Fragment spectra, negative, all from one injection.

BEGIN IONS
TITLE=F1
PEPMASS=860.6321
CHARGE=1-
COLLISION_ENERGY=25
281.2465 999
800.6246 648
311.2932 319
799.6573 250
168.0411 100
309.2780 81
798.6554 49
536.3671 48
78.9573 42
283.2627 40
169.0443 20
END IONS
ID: C47H91NO10P-; most likely C46H90NO8P as [M+HCOO]-. No structure assigned. Likely class: Glycerophospholipids. Retention 12.5 min.
Peak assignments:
  168.0411 C4H11NO4P-
  281.2465 C18H33O2-
  283.2627 C18H35O2-
  309.2780 C20H37O2-
  311.2932 C20H39O2-
  536.3671 C27H55NO7P-

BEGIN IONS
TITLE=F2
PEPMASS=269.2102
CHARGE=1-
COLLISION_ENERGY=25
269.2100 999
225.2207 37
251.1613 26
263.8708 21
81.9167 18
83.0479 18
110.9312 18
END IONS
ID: Ion formula C16H29O3-; adduct and structure open. This scan alone may not settle the call. Retention 12.5 min.

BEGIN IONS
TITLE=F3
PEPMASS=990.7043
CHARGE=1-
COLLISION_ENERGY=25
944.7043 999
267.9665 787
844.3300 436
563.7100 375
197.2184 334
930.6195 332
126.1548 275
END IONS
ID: Ion formula probably C53H100NO15-. Much of the strong signal is not assigned to this ion. Retention 12.5 min.

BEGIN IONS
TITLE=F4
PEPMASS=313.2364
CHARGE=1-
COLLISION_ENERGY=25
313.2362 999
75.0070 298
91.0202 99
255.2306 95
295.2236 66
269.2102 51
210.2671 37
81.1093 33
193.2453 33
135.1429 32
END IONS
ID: Ion formula probably C18H33O4-. This scan alone may not settle the call. Retention 12.5 min.

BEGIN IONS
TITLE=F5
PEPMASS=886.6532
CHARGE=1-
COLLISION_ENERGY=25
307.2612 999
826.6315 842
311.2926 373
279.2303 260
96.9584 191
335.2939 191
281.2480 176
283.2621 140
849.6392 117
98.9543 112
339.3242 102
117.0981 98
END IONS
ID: A weak lead: PC 40:2, C48H92NO8P, [M+HCOO]-. Retention 12.5 min.
Peak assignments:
  279.2303 C18H31O2-
  283.2621 C18H35O2-
  307.2612 C20H35O2-
  311.2926 C20H39O2-
  335.2939 C22H39O2-
  339.3242 C22H43O2-

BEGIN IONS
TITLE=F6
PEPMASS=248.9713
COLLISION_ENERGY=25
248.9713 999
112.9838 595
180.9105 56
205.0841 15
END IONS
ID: Reads as inorganic or metal-containing ion. Retention 12.6 min.

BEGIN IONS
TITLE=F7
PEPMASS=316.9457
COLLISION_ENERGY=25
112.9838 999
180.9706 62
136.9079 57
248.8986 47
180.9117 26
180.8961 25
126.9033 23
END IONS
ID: Reads as inorganic or metal-containing ion. The spectrum may be mixed. Retention 12.6 min.

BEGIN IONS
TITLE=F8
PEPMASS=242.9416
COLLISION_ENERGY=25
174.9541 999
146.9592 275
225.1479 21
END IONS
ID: Reads as inorganic or metal-containing ion. This scan alone may not settle the call. Retention 12.6 min.

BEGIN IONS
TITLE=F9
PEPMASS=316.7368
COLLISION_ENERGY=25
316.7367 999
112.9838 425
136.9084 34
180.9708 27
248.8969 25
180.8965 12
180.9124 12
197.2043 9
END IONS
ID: Reads as inorganic or metal-containing ion. The spectrum may be mixed. Retention 12.6 min.

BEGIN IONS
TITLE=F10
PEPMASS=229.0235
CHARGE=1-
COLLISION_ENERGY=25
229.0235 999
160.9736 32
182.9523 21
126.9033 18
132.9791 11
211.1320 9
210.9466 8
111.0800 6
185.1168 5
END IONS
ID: Reads as inorganic or metal-containing ion. Retention 12.6 min.

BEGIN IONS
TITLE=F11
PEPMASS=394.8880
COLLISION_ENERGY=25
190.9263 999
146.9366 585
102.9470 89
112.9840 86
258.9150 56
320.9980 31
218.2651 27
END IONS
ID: Reads as inorganic or metal-containing ion. Retention 12.6 min.

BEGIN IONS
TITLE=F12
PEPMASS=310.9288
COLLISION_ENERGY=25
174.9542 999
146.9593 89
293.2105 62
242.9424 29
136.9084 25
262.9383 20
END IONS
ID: Reads as inorganic or metal-containing ion. Retention 12.6 min.

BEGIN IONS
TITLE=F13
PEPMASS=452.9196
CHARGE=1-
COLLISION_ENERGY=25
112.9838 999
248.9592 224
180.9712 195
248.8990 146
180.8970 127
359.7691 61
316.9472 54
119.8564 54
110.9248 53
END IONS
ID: Reads as inorganic or metal-containing ion. Retention 12.6 min.

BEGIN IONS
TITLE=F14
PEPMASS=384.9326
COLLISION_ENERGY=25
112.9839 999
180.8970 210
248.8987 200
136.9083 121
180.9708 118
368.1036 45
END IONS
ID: Reads as inorganic or metal-containing ion. Retention 12.6 min.

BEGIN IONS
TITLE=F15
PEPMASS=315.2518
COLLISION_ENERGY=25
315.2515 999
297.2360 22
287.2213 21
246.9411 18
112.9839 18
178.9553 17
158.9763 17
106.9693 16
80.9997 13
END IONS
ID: Ion formula probably C18H35O4-. This scan alone may not settle the call. Retention 12.6 min.

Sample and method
Instrument: Thermo Q Exactive Plus Orbitrap
Preparation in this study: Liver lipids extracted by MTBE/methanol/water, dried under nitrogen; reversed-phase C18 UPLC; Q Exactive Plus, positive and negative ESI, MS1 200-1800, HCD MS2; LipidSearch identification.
Run type: pooled QC
Method: negative mode, reversed phase C18
This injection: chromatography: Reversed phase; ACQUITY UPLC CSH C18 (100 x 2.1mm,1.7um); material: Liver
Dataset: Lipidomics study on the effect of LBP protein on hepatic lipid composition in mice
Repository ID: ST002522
